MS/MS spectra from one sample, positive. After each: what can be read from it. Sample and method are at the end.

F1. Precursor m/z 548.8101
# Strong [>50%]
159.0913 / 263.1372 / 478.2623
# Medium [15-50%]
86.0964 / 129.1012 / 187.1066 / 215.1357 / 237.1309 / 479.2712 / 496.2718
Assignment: Fragments with one fitting formula: 86.0964 C5H12N+. Retention time: 4.3 min.

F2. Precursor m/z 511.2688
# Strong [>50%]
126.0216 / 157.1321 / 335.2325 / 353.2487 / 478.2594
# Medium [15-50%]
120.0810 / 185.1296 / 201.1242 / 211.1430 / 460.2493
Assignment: Fragments with one fitting formula: 120.0810 C8H10N+. Retention time: 4.1 min.

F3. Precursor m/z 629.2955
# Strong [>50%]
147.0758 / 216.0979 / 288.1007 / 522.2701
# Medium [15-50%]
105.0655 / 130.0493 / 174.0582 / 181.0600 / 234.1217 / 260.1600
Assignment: Fragments with one fitting formula: 130.0493 C5H8NO3+. Retention time: 4.0 min.

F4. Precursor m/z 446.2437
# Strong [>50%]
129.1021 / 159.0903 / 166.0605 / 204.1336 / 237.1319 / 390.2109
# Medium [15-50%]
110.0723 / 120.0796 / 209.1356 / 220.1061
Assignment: No annotation. Retention time: 4.3 min.

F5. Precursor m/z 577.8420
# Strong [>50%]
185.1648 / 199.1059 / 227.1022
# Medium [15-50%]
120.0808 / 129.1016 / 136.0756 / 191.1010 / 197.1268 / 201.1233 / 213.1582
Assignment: Fragments with one fitting formula: 120.0808 C8H10N+. Retention time: 4.0 min.

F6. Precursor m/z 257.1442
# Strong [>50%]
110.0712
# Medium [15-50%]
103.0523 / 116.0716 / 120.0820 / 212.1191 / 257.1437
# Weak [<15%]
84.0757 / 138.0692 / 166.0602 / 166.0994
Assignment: Tentative formulas, best first: C11H21N4OS+, score 0.42. Retention time: 4.0 min.

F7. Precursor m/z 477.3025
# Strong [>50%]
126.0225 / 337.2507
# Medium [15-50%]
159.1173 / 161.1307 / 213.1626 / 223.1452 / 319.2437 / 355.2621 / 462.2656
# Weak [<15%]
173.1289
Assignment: Fragments with one fitting formula: 159.1173 C12H15+. Retention time: 4.2 min.

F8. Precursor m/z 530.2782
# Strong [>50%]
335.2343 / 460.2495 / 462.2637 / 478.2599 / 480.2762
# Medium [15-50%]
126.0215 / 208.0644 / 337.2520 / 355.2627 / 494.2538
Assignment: Ion formula probably C26H44NO8S+. This spectrum alone may not be enough to confirm it. Retention time: 4.1 min.

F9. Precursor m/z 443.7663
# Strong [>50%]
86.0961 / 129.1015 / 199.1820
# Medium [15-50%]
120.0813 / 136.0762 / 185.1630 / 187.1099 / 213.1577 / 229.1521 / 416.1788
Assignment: Fragments with one fitting formula: 136.0762 C8H10NO+, 120.0813 C8H10N+, 86.0961 C5H12N+. Retention time: 4.0 min.

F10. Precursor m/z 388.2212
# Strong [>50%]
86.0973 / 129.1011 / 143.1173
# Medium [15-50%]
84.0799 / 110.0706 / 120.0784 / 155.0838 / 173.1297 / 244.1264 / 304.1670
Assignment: Fragments with one fitting formula: 86.0973 C5H12N+, 84.0799 C5H10N+. Retention time: 4.0 min.

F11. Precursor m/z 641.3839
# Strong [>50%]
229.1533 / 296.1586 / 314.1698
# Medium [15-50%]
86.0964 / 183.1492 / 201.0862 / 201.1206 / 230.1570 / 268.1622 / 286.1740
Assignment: Ion formula probably C30H53N6O9+. Retention time: 4.3 min.
Annotated peaks: m/z 86.0964 C5H12N+ | m/z 183.1492 C10H19N2O+ | m/z 229.1533 C11H21N2O3+ | m/z 286.1740 C13H24N3O4+ | m/z 296.1586 C14H22N3O4+ | m/z 314.1698 C14H24N3O5+

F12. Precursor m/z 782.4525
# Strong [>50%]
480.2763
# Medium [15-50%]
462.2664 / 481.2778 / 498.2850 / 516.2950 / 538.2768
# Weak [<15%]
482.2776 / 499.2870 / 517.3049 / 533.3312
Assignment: Ion formula probably C41H68NO11S+. A better scan would help confirm this. Retention time: 4.2 min.
Possible structures for C41H67NO11S [M+H]+ (probability): CC(CCC(=O)NCCS(=O)(=O)O)C1CCC2C3C(OC4OC5OC6(C)CCC7C(C)CCC(C4C)C57OO6)CC4CC(O)CCC4(C)C3CC(O)C12C 0.10 | CC(CCC(=O)NCCS(=O)(=O)O)C1CCC2C3C(O)CC4CC(OC5OC6OC7(C)CCC8C(C)CCC(C5C)C68OO7)CCC4(C)C3CC(O)C12C 0.10 | CC(CCC(=O)NCCS(=O)(=O)O)C1CCC2C3C(O)C(O)C4CC(OC5OC6OC7(C)CCC8C(C)CCC(C5C)C68OO7)CCC4(C)C3CCC12C 0.08 | something else 0.72
Annotated peaks: m/z 482.2776 C22H44NO8S+

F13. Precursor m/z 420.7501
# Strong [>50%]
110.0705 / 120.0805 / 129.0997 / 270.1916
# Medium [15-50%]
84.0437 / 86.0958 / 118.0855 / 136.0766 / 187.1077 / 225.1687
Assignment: Fragments with one fitting formula: 120.0805 C8H10N+, 118.0855 C5H12NO2+, 86.0958 C5H12N+, 84.0437 C4H6NO+. Retention time: 4.0 min.

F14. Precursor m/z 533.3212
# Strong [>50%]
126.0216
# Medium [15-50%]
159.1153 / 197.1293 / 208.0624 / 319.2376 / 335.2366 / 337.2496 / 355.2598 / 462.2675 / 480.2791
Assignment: C26H49N2O7S+; most likely C26H45NO7S as [M+NH4]+. No structure assigned. Likely class: Steroids and steroid derivatives. A better scan would help confirm this. Retention time: 4.3 min.
Possible structures for C26H45NO7S [M+NH4]+ (probability): taurohyocholic acid, CC(CCC(=O)NCCS(=O)(=O)O)C1CCC2C3C(O)C(O)C4CC(O)CCC4(C)C3CCC12C 0.24 | CC(CCC(=O)NCCS(=O)(=O)O)C1CCC2C3(O)CCC4CC(O)CCC4(C)C3CC(O)C12C 0.05 | CC(CCC(=O)NCCS(=O)(=O)O)C1CCC2(O)C3C(O)CC4CC(O)CCC4(C)C3CCC12C 0.04 | something else 0.67
Annotated peaks: m/z 126.0216 C2H8NO3S+ | m/z 159.1153 C12H15+ | m/z 208.0624 C7H14NO4S+ | m/z 462.2675 C26H40NO4S+ loss of H9NO3 | m/z 480.2791 C26H42NO5S+ loss of 2 H2O + NH3

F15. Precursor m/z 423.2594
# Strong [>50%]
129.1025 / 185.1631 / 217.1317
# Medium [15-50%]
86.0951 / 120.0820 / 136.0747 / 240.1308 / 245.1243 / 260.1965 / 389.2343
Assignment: Fragments with one fitting formula: 129.1025 C6H13N2O+, 86.0951 C5H12N+. Retention time: 4.3 min.

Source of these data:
Organism: Mus musculus
Mass spectrometer: maXis
Study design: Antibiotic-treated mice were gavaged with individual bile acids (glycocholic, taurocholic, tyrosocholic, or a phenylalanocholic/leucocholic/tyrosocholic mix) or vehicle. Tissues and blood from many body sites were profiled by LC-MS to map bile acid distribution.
Run details: material: duodenum; extract: methanol-water (7:3); treatment: vehicle gavage; background: antibiotic treated (ampicillin, vancomycin, neomycin, metronidazole); health: healthy; method: C18 reverse phase, ESI positive, maXis Impact HD
Study: Antibiotic Mice All Tissue
Tags: Antibiotics, Bile Acids, Mice tissue
Accession: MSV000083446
